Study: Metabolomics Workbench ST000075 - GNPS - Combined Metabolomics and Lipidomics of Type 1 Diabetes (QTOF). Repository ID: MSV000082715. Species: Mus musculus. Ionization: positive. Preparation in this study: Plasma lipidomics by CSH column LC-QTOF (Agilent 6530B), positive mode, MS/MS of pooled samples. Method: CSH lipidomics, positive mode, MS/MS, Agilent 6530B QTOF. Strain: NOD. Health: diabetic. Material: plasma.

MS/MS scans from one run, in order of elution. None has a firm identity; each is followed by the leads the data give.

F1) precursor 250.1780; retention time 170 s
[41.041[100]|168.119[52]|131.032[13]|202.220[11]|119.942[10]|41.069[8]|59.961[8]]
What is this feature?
Composition C13H25NNaO2+; not identified further. This ion alone may not settle the call. Some main peaks are unassigned, so the spectrum may be mixed.

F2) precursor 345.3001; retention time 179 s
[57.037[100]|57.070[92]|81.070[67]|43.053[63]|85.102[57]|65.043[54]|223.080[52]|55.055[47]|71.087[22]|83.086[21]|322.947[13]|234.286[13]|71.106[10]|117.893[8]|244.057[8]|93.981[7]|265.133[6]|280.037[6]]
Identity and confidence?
Composition C20H41O4+; not identified further.

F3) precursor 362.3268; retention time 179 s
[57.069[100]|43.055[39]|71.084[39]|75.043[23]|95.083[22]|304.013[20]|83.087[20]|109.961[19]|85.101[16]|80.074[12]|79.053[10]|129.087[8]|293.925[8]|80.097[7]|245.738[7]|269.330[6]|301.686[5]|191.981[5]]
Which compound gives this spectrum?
Composition C20H44NO4+; not identified further. This ion alone may not settle the call.

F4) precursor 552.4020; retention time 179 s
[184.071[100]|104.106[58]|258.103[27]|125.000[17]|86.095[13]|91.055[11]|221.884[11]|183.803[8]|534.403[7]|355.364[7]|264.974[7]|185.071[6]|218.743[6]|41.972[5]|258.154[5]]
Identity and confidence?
Composition C28H59NO7P+; not identified further. A better scan would help confirm this.

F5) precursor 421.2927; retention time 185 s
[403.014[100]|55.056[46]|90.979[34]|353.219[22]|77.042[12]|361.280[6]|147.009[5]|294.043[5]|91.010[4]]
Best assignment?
Composition C23H42NaO5+; not identified further. This ion alone may not settle the call. Some main peaks are unassigned, so the spectrum may be mixed.

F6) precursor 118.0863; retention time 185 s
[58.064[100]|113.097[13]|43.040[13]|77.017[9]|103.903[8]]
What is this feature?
Composition C5H12NO2+; not identified further.

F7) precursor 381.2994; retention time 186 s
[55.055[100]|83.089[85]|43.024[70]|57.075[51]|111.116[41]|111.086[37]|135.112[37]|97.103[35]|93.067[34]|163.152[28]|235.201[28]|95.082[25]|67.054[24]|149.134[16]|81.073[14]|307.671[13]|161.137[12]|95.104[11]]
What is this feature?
Ion formula probably C23H41O4+. Some main peaks are unassigned, so the spectrum may be mixed.

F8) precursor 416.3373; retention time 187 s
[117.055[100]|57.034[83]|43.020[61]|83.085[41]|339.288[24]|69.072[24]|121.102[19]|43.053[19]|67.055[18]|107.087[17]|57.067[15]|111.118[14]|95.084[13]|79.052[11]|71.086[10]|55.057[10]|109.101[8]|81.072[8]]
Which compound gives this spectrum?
By mass alone: 117.055 C5H9O3+, 109.101 C8H13+, 83.085 C6H11+, 67.055 C5H7+, 57.034 C3H5O+, 43.053 C3H7+.
